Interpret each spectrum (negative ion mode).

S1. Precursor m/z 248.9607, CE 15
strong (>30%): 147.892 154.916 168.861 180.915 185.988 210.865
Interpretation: Likely inorganic or metal-containing ion. This scan alone may not settle the call. Retention 14.6 min.

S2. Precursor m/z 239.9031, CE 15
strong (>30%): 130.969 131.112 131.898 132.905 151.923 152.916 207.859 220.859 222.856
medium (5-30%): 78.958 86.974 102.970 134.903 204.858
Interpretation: Likely inorganic or metal-containing ion. This scan alone may not settle the call. Retention 14.7 min.

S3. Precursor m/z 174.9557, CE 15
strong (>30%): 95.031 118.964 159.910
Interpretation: Likely inorganic or metal-containing ion. This scan alone may not settle the call. Retention 14.0 min.

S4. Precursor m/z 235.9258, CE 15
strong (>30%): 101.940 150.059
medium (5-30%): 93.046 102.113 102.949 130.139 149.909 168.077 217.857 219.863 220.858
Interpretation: Likely inorganic or metal-containing ion. This scan alone may not settle the call. Retention 15.0 min.

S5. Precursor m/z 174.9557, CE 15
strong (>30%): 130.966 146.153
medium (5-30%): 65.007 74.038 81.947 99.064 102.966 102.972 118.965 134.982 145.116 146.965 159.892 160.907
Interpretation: Likely inorganic or metal-containing ion. This scan alone may not settle the call. Retention 13.4 min.

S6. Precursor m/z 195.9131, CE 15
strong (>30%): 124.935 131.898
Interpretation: Best ion formula, uncertain: C5HCl3NO-. This scan alone may not settle the call. Some main peaks are unassigned, so the spectrum may be mixed. Retention 14.9 min.

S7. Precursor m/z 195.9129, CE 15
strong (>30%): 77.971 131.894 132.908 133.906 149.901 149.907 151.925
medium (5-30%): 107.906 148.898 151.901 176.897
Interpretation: Composition C5HCl3NO-; not identified further. This scan alone may not settle the call. Some main peaks are unassigned, so the spectrum may be mixed. Retention 13.7 min.

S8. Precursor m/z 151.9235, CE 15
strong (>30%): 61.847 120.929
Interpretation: Likely inorganic or metal-containing ion. This scan alone may not settle the call. Retention 14.2 min.

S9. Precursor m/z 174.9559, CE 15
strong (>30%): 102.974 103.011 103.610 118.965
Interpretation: Likely inorganic or metal-containing ion. This scan alone may not settle the call. Retention 14.6 min.

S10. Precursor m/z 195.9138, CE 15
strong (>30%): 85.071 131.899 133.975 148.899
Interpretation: Likely inorganic or metal-containing ion. This scan alone may not settle the call. Retention 14.8 min.

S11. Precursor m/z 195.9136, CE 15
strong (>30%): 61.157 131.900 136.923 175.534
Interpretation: Likely inorganic or metal-containing ion. This scan alone may not settle the call. Retention 14.6 min.

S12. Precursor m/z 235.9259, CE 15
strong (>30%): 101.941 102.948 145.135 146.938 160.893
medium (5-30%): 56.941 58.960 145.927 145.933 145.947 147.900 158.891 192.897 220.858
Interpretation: Likely inorganic or metal-containing ion. This scan alone may not settle the call. Retention 14.1 min.

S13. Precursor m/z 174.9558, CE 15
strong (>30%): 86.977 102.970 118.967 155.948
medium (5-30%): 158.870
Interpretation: Likely inorganic or metal-containing ion. This scan alone may not settle the call. Retention 13.8 min.

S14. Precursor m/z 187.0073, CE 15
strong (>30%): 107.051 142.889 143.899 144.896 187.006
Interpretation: Likely formula C7H8O4S ([M-H]-, ion C7H7O4S-). Some main peaks are unassigned, so the spectrum may be mixed. Retention 14.9 min.

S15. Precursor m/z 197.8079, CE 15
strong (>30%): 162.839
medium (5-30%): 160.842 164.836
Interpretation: Likely inorganic or metal-containing ion. Retention 13.6 min.

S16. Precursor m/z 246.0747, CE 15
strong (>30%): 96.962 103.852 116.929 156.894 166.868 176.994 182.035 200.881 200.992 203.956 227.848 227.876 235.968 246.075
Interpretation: Likely multiply charged ion. This ion alone may not settle the call. Retention 13.7 min.

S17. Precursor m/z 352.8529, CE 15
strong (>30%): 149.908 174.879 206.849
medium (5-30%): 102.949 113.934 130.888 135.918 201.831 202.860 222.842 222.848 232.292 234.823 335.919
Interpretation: Likely inorganic or metal-containing ion. This scan alone may not settle the call. Retention 13.8 min.

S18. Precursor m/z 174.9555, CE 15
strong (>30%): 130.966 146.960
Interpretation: Likely inorganic or metal-containing ion. This scan alone may not settle the call. Retention 13.9 min.

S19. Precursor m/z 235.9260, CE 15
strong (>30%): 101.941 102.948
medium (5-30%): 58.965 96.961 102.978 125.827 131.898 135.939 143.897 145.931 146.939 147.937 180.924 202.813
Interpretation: Likely inorganic or metal-containing ion. This scan alone may not settle the call. Retention 13.7 min.

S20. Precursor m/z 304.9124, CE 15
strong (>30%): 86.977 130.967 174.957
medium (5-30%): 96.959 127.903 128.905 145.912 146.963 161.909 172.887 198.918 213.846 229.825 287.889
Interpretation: Likely inorganic or metal-containing ion. This scan alone may not settle the call. Retention 13.5 min.

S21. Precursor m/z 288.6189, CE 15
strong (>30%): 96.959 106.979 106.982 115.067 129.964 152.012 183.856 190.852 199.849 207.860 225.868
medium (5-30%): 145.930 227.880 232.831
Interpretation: Likely multiply charged ion. This ion alone may not settle the call. Retention 13.5 min.

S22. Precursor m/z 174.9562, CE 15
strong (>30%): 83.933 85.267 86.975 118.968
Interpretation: Likely inorganic or metal-containing ion. This scan alone may not settle the call. Retention 14.3 min.

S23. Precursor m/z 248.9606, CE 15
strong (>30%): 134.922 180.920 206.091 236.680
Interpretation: Likely inorganic or metal-containing ion. This scan alone may not settle the call. Retention 14.7 min.

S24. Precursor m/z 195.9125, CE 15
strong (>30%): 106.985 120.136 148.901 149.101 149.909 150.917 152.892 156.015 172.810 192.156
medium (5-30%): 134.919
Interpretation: Likely inorganic or metal-containing ion. This scan alone may not settle the call. Retention 14.1 min.

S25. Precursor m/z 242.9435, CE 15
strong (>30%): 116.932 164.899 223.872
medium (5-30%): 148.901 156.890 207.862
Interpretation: Likely inorganic or metal-containing ion. This scan alone may not settle the call. Retention 14.9 min.

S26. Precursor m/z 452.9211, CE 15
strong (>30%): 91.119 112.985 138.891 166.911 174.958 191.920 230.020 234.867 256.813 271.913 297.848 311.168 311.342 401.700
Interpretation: Likely inorganic or metal-containing ion. This scan alone may not settle the call. Retention 13.4 min.

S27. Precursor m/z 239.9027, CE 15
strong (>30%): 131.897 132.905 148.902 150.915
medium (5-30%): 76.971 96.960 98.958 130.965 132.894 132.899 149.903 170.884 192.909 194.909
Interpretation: Likely inorganic or metal-containing ion. This scan alone may not settle the call. Retention 13.7 min.

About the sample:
Mass spectrometer: Waters SYNAPT G2-S
